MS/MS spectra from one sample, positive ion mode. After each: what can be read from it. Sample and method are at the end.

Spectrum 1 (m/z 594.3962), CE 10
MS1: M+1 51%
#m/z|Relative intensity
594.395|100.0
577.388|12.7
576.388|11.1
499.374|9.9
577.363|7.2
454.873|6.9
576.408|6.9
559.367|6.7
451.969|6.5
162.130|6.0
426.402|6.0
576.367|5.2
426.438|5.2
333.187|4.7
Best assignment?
Best ion formula, uncertain: C33H56NO8+. This scan alone may not settle the call. RT 271 s.

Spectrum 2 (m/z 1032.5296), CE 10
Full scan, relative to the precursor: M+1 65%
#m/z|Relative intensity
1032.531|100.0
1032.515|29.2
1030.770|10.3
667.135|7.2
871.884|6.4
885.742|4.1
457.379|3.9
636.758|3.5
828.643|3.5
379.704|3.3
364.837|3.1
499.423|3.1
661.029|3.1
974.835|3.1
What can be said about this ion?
Best ion formula, uncertain: C50H82NO21+. This scan alone may not settle the call. RT 273 s.

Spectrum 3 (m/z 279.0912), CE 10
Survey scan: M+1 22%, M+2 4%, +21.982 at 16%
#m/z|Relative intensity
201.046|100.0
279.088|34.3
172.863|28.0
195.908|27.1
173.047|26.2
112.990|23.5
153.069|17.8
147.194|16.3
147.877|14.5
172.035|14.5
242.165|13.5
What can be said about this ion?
[M+H]+ of C18H15OP; best candidate, uncertain: Triphenylphosphine oxide, O=P(c1ccccc1)(c1ccccc1)c1ccccc1. Some main peaks are unassigned, so the spectrum may be mixed. RT 273 s.

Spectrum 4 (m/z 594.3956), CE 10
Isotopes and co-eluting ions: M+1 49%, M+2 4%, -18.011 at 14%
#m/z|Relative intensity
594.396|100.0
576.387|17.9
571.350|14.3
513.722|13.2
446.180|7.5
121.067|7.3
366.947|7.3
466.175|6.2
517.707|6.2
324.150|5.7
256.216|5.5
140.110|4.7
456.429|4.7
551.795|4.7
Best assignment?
Best ion formula, uncertain: C33H56NO8+. This scan alone may not settle the call. RT 272 s.

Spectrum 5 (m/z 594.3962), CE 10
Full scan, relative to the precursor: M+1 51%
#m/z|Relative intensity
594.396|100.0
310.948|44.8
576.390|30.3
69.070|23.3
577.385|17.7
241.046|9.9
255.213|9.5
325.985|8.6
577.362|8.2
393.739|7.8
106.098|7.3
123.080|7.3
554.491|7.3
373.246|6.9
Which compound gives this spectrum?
Best ion formula, uncertain: C33H56NO8+. This scan alone may not settle the call. RT 270 s.

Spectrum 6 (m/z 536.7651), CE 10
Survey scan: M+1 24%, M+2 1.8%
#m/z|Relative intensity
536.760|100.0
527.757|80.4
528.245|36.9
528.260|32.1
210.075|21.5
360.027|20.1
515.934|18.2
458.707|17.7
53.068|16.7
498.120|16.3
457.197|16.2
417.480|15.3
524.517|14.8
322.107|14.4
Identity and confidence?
Likely multiply charged ion. This ion alone may not settle the call. Estimated probability 0.90. RT 270 s.

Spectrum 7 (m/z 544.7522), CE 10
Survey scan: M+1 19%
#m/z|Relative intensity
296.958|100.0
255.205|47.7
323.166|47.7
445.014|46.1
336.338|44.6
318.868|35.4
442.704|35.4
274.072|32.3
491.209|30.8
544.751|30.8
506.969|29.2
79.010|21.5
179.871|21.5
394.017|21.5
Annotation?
Likely multiply charged ion. This ion alone may not settle the call. Estimated probability 0.90. RT 269 s.

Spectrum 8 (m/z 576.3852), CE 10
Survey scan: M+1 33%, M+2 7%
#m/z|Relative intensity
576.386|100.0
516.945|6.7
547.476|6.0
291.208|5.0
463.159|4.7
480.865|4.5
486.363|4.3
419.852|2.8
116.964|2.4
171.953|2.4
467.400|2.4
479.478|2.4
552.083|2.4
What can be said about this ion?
Best ion formula, uncertain: C33H54NO7+. This ion alone may not settle the call. RT 273 s.

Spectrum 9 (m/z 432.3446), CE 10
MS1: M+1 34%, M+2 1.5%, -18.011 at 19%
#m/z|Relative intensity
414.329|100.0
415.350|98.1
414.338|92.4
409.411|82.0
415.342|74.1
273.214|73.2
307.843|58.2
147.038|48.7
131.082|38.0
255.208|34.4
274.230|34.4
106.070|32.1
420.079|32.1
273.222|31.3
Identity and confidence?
Best ion formula, uncertain: C27H46NO3+. Some main peaks are unassigned, so the spectrum may be mixed. RT 269 s.

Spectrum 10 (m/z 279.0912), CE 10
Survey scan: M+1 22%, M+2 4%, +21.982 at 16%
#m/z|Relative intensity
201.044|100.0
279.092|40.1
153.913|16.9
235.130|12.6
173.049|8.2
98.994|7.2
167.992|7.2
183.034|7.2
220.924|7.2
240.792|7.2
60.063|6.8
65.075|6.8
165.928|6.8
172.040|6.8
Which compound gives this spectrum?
[M+H]+ of C18H15OP; best candidate, uncertain: Triphenylphosphine oxide, O=P(c1ccccc1)(c1ccccc1)c1ccccc1. This scan alone may not settle the call. Estimated probability 0.60. RT 272 s.
Chance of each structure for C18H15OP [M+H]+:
0.60 Triphenylphosphine oxide, O=P(c1ccccc1)(c1ccccc1)c1ccccc1
0.05 2-diphenylphosphanylphenol, Oc1ccccc1P(c1ccccc1)c1ccccc1
0.04 5-phenyl-8,9-dihydrobenzo[b]phosphindole 5-oxide, O=P1(c2ccccc2)C2=C(CCC=C2)c2ccccc21
0.31 none of these
Annotated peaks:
m/z 201.044 C12H10OP+ (loss of C6H6)
m/z 279.092 C18H16OP+ (precursor)

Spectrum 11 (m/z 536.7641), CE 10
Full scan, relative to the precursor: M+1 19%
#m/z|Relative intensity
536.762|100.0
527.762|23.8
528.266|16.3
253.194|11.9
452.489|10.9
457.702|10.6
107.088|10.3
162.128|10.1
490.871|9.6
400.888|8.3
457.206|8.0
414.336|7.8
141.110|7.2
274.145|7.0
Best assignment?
Likely multiply charged ion. This ion alone may not settle the call. Estimated probability 0.90. RT 272 s.

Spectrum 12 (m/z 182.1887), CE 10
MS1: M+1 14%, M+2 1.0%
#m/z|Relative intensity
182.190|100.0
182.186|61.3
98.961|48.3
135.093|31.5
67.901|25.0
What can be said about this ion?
Best ion formula, uncertain: C12H24N+. RT 272 s.

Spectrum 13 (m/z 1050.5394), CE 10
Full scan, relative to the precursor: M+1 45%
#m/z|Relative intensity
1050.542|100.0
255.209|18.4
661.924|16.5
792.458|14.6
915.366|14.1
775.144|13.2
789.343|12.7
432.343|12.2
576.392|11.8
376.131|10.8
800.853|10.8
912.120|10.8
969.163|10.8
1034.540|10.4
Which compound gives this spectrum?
Best ion formula, uncertain: C50H84NO22+. RT 269 s.

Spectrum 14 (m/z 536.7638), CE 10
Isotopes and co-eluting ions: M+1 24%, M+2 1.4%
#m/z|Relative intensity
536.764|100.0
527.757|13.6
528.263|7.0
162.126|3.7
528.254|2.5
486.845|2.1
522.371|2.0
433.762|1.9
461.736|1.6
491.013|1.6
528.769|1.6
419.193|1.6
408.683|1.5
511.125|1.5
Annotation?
Likely multiply charged ion. This ion alone may not settle the call. Estimated probability 0.90. RT 274 s.

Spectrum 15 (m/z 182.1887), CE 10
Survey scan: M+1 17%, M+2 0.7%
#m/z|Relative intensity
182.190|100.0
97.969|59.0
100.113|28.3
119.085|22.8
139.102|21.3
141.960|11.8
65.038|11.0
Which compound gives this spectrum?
Best ion formula, uncertain: C12H24N+. RT 270 s.

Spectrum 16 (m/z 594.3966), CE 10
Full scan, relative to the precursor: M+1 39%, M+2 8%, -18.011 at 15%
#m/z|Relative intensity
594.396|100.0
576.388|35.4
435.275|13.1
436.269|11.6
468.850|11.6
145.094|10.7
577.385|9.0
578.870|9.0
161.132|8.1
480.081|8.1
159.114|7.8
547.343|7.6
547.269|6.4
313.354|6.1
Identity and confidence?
Best ion formula, uncertain: C33H56NO8+. RT 269 s.

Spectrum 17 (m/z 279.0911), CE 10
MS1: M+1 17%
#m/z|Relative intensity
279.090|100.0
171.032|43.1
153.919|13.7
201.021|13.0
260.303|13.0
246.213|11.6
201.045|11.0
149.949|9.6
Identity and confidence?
Best ion formula, uncertain: C18H16OP+. RT 270 s.

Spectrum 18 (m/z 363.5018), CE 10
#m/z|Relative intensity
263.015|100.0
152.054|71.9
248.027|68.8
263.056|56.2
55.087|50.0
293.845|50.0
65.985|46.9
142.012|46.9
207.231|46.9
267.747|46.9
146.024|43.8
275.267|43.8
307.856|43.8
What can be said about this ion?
Likely multiply charged ion. This ion alone may not settle the call. Estimated probability 0.90. RT 269 s.

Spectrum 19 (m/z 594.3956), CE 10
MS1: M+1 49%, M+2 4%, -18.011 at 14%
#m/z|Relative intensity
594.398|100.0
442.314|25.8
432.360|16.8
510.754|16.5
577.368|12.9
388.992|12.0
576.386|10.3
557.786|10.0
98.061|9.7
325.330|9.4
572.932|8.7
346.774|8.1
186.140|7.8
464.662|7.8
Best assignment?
Best ion formula, uncertain: C33H56NO8+. This scan alone may not settle the call. RT 272 s.

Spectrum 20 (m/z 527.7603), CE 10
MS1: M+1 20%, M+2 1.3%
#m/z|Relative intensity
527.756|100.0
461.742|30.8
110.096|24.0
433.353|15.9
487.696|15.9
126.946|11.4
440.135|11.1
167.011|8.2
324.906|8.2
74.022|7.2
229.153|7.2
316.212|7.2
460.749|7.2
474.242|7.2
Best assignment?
Unassigned. RT 274 s.

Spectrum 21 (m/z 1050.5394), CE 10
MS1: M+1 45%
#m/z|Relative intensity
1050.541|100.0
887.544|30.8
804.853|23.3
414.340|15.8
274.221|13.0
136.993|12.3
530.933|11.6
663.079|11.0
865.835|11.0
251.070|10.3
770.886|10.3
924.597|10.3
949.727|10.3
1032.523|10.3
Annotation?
Best ion formula, uncertain: C50H84NO22+. This scan alone may not settle the call. RT 269 s.

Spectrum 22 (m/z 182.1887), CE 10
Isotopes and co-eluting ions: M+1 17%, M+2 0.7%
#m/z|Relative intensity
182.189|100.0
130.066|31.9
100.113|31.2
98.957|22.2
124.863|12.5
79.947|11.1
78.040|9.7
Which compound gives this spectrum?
Best ion formula, uncertain: C12H24N+. RT 271 s.

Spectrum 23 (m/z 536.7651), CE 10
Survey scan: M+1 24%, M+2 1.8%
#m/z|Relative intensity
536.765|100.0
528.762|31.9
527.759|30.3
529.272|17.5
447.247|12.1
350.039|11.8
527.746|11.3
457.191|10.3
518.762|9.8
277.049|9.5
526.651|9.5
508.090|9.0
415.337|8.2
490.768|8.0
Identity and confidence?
Likely multiply charged ion. This ion alone may not settle the call. Estimated probability 0.90. RT 271 s.

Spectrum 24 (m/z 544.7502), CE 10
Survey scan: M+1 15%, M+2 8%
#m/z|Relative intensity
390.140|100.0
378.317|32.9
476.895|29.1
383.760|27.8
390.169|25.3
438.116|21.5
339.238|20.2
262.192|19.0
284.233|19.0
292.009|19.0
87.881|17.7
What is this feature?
Likely multiply charged ion. This ion alone may not settle the call. Estimated probability 0.90. RT 272 s.

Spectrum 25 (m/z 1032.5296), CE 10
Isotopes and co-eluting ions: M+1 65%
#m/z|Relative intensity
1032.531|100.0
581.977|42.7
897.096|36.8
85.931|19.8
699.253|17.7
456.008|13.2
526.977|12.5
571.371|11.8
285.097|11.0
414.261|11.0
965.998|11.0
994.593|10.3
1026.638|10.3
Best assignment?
Best ion formula, uncertain: C50H82NO21+. This scan alone may not settle the call. RT 274 s.

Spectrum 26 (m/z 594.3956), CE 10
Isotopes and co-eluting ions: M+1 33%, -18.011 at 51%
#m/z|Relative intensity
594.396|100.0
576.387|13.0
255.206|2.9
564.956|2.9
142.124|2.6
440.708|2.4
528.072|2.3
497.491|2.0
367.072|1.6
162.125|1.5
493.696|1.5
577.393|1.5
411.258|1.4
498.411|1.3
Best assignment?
Best ion formula, uncertain: C33H56NO8+. RT 273 s.

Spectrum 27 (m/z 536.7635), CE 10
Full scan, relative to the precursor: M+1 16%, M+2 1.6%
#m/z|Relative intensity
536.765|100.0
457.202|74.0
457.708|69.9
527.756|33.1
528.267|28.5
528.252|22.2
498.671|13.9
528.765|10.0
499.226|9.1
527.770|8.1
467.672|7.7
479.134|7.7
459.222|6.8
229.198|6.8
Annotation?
Likely multiply charged ion. This ion alone may not settle the call. Estimated probability 0.90. RT 269 s.

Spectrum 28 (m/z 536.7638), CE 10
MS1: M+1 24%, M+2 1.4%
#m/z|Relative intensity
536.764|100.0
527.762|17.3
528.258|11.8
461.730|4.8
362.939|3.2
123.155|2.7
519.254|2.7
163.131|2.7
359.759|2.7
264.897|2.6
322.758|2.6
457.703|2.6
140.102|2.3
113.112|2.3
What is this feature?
Likely multiply charged ion. This ion alone may not settle the call. Estimated probability 0.90. RT 273 s.

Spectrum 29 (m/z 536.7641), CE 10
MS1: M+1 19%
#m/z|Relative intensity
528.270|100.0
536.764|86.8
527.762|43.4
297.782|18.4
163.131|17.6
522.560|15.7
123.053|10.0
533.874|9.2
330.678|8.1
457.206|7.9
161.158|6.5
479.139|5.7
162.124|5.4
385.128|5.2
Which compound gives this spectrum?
Likely multiply charged ion. This ion alone may not settle the call. Estimated probability 0.90. RT 271 s.

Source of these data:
Mass spectrometer: Waters SYNAPT G2-S
